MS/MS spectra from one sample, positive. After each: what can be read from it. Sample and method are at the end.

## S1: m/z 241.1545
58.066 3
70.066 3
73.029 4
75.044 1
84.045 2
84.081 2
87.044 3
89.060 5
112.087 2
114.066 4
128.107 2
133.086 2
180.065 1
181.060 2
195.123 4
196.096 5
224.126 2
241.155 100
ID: Best ion formula, uncertain: C12H21N2O3+. Estimated probability 0.76. RT = 0.4 min.
Peak formulas, by exact mass: 58.066 C3H8N+; 70.066 C4H8N+; 73.029 C3H5O2+; 75.044 C3H7O2+; 84.045 C4H6NO+; 84.081 C5H10N+; 87.044 C4H7O2+; 128.107 C7H14NO+; 196.096 C10H14NO3+ (loss of C2H7N); 241.155 C12H21N2O3+ (precursor)

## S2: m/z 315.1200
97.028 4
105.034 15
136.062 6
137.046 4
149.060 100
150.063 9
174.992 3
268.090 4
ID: Tentatively Diethylene glycol dibenzoate, O=C(OCCOCCOC(=O)c1ccccc1)c1ccccc1 (C18H18O5, [M+H]+). A better scan would help confirm this. Estimated probability 0.63. RT = 0.4 min.
Peak formulas, by exact mass: 97.028 C5H5O2+; 105.034 C7H5O+; 149.060 C9H9O2+
Possible structures for C18H18O5 [M+H]+ (probability): Diethylene glycol dibenzoate, O=C(OCCOCCOC(=O)c1ccccc1)c1ccccc1 63%; other 37%

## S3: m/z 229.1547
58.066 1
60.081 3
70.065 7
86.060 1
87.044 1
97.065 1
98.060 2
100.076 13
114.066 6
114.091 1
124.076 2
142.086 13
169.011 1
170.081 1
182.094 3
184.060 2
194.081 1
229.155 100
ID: C11H21N2O3+; most likely C11H20N2O3 as [M+H]+. No structure assigned. A better scan would help confirm this. Estimated probability 0.77. RT = 0.4 min.
Peak formulas, by exact mass: 58.066 C3H8N+; 60.081 C3H10N+; 70.065 C4H8N+; 86.060 C4H8NO+; 87.044 C4H7O2+; 97.065 C6H9O+; 98.060 C5H8NO+; 100.076 C5H10NO+; 114.091 C6H12NO+; 124.076 C7H10NO+; 142.086 C7H12NO2+ (loss of C4H9NO); 170.081 C8H12NO3+ (loss of C3H9N); 182.094 C10H14O3+•; 229.155 C11H21N2O3+ (precursor)

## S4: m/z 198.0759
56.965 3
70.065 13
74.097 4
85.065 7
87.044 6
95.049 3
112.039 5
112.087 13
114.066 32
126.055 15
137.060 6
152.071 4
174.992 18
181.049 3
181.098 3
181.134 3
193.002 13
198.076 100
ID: C9H12NO4+; most likely C9H11NO4 as [M+H]+. No structure assigned. RT = 0.4 min

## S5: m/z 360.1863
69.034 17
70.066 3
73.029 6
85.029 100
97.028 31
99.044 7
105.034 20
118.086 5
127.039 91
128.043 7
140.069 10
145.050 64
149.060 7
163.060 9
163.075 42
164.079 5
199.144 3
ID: C13H30NO10+; most likely C13H26O10 as [M+NH4]+. No structure assigned. A better scan would help confirm this. Estimated probability 0.77. RT = 0.4 min.
Peak formulas, by exact mass: 69.034 C4H5O+; 73.029 C3H5O2+; 85.029 C4H5O2+; 97.028 C5H5O2+; 99.044 C5H7O2+; 105.034 C7H5O+; 127.039 C6H7O3+; 145.050 C6H9O4+; 149.060 C9H9O2+; 163.060 C6H11O5+; 163.075 C10H11O2+

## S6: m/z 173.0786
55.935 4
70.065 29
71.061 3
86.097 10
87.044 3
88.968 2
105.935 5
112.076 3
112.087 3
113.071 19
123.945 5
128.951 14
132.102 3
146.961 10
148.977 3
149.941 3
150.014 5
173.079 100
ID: Small ions: 113.071 C5H9N2O+, 71.061 C3H7N2+, 70.065 C4H8N+. Commonly read as 70.065 (proline immonium), though other structures fit. RT = 0.4 min

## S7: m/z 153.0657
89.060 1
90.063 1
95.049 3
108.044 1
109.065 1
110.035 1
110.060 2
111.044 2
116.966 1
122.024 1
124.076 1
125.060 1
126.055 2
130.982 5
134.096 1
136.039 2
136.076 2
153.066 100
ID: C7H9N2O2+; most likely C7H8N2O2 as [M+H]+. No structure assigned. RT = 0.4 min

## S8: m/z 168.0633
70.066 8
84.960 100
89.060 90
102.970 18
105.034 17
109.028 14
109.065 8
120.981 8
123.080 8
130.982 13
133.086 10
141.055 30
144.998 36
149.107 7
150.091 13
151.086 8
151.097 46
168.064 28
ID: Small ions: 89.060 C4H9O2+, 70.066 C4H8N+. Commonly read as 89.060 (polyethylene glycol unit), though other structures fit. RT = 0.4 min

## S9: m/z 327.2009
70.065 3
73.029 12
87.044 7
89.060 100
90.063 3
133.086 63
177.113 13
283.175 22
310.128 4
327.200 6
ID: Tentatively heptaethylene glycol, OCCOCCOCCOCCOCCOCCOCCO (C14H30O8, [M+H]+). Likely class: Organooxygen compounds. Estimated probability 0.58. RT = 0.4 min.
Peak formulas, by exact mass: 73.029 C3H5O2+; 87.044 C4H7O2+; 89.060 C4H9O2+; 133.086 C6H13O3+; 177.113 C8H17O4+; 283.175 C12H27O7+ (loss of C2H4O); 327.200 C14H31O8+ (precursor)
Possible structures for C14H30O8 [M+H]+ (probability): heptaethylene glycol, OCCOCCOCCOCCOCCOCCOCCO 58%; other 42%

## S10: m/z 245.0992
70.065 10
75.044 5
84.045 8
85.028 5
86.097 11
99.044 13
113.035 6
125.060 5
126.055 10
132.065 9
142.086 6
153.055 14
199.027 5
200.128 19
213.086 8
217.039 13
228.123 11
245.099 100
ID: Small ions: 86.097 C5H12N+, 84.045 C4H6NO+, 75.044 C3H7O2+, 70.065 C4H8N+. Commonly read as 86.097 (leucine or isoleucine immonium), 84.045 (glutamate or glutamine fragment), 70.065 (proline immonium), though other structures fit. RT = 0.4 min

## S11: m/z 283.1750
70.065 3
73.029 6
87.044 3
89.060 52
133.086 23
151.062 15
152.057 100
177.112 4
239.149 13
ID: Composition C12H27O7+; not identified further. Possibly formed in the source. RT = 0.5 min

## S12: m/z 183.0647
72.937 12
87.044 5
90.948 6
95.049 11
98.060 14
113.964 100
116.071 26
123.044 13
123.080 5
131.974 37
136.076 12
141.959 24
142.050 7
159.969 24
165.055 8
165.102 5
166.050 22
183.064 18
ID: Composition C9H11O4+; not identified further. A better scan would help confirm this. Some main peaks are unassigned, so the spectrum may be mixed. RT = 0.5 min

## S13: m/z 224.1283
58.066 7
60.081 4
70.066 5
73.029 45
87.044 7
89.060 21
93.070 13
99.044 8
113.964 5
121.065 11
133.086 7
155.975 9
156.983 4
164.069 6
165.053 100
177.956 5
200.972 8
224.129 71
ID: Composition C12H18NO3+; not identified further. RT = 0.5 min

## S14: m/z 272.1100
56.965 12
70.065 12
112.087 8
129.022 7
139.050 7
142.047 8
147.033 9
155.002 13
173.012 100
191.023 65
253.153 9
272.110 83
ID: Best ion formula, uncertain: C10H19NNaO6+. This ion alone may not settle the call. Some main peaks are unassigned, so the spectrum may be mixed. RT = 0.5 min

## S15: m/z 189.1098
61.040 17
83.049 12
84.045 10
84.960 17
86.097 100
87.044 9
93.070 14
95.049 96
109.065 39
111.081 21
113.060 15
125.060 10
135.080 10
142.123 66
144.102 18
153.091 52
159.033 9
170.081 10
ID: Small ions: 86.097 C5H12N+. Commonly read as 86.097 (leucine or isoleucine immonium), though other structures fit. RT = 0.5 min

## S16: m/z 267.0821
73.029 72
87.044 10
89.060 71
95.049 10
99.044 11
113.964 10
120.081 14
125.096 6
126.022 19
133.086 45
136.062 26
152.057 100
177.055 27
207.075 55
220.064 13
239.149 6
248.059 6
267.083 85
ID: Small ions: 89.060 C4H9O2+, 87.044 C4H7O2+, 73.029 C3H5O2+. Commonly read as 89.060 (polyethylene glycol unit), though other structures fit. RT = 0.5 min

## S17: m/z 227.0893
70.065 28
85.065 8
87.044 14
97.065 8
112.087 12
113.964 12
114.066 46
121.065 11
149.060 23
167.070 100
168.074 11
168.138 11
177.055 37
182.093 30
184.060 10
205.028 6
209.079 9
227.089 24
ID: Small ions: 87.044 C4H7O2+, 70.065 C4H8N+. Commonly read as 70.065 (proline immonium), though other structures fit. RT = 0.5 min

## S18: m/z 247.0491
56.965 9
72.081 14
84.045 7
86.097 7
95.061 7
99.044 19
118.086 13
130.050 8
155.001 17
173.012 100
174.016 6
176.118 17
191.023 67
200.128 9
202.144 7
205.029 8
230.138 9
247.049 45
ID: Likely metal adduct ion. Estimated probability 0.51. RT = 0.5 min

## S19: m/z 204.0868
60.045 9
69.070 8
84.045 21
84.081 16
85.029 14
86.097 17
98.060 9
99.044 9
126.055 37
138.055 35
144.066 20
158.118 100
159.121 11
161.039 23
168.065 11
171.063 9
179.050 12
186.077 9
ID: C8H14NO5+; most likely C8H13NO5 as [M+H]+. No structure assigned. Estimated probability 0.75. RT = 0.5 min.
Peak formulas, by exact mass: 60.045 C2H6NO+; 69.070 C5H9+; 84.045 C4H6NO+; 84.081 C5H10N+; 85.029 C4H5O2+; 86.097 C5H12N+; 98.060 C5H8NO+; 99.044 C5H7O2+; 126.055 C6H8NO2+ (loss of C2H6O3); 138.055 C7H8NO2+ (loss of CH6O3); 144.066 C6H10NO3+ (loss of C2H4O2); 168.065 C8H10NO3+ (loss of 2 H2O); 186.077 C8H12NO4+ (loss of H2O)

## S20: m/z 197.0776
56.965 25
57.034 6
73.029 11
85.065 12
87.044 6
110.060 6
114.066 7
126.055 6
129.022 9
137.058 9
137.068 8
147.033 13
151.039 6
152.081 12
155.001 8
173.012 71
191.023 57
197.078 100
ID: Best ion formula, uncertain: C8H14NaO4+. A better scan would help confirm this. RT = 0.5 min

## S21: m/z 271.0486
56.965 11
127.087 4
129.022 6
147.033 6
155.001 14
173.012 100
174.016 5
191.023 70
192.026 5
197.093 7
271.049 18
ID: Likely metal adduct ion. Estimated probability 0.67. RT = 0.5 min

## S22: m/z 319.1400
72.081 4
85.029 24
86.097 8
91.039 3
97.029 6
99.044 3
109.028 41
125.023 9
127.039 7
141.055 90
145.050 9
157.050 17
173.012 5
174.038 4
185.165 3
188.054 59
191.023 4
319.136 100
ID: Candidate ion formulas, none certain: C15H19N4O4+ 0.34. Small ions: 86.097 C5H12N+, 85.029 C4H5O2+. RT = 0.5 min

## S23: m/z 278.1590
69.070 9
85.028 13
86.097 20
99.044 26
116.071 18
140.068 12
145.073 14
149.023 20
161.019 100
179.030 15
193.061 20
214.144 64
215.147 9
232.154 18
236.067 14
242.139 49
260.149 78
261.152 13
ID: C12H24NO6+; most likely C12H23NO6 as [M+H]+. No structure assigned. A better scan would help confirm this. Estimated probability 0.73. RT = 0.5 min.
Peak formulas, by exact mass: 69.070 C5H9+; 85.028 C4H5O2+; 86.097 C5H12N+; 99.044 C5H7O2+; 116.071 C5H10NO2+; 149.023 C8H5O3+; 214.144 C11H20NO3+ (loss of CH2O2 + H2O); 232.154 C11H22NO4+ (loss of CH2O2); 242.139 C12H20NO4+ (loss of 2 H2O); 260.149 C12H22NO5+ (loss of H2O)

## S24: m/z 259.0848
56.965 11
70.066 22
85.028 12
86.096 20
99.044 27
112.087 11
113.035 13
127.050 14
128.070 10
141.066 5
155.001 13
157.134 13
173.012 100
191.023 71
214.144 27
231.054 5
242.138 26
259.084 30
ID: Candidate ion formulas, none certain: C9H15N4O3S+ 0.34. Mass differences fit C5H8 to 191.023. Small ions: 86.096 C5H12N+, 85.028 C4H5O2+, 70.066 C4H8N+. Commonly read as 86.096 (leucine or isoleucine immonium), 70.066 (proline immonium), though other structures fit. RT = 0.5 min

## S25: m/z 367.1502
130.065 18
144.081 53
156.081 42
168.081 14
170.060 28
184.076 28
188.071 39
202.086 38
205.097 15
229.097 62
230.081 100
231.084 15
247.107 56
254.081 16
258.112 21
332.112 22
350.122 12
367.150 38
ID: Likely 1-beta-D-Glucopyranosyl-L-tryptophan, NC(Cc1cn(C2OC(CO)C(O)C(O)C2O)c2ccccc12)C(=O)O or a close isomer (C17H22N2O7, [M+H]+). Estimated probability 0.75. RT = 0.5 min.
Peak formulas, by exact mass: 130.065 C9H8N+; 144.081 C10H10N+; 156.081 C11H10N+; 168.081 C12H10N+; 170.060 C11H8NO+; 184.076 C12H10NO+; 188.071 C11H10NO2+; 202.086 C12H12NO2+; 205.097 C11H13N2O2+; 229.097 C13H13N2O2+; 230.081 C13H12NO3+; 247.107 C13H15N2O3+; 254.081 C15H12NO3+; 258.112 C15H16NO3+; 332.112 C17H18NO6+ (loss of H2O + NH3); 350.122 C17H20NO7+ (loss of NH3); 367.150 C17H23N2O7+ (precursor)
Possible structures for C17H22N2O7 [M+H]+ (probability): Tryptophan 2-C-mannoside, NC(Cc1c(C2OC(CO)C(O)C(O)C2O)[nH]c2ccccc12)C(=O)O 30%; O=C(O)C1Cc2c([nH]c3ccccc23)C(C(O)C(O)C(O)C(O)CO)N1 12%; 1-beta-D-Glucopyranosyl-L-tryptophan, NC(Cc1cn(C2OC(CO)C(O)C(O)C2O)c2ccccc12)C(=O)O 10%; other 48%

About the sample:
Species: Homo sapiens
Acquired on: Q Exactive
Extract: ethanol-water (9:1)
Material: feces
Method: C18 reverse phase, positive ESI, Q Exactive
Time: day 4
Tags: SEED, untargeted metabolomics, fecal
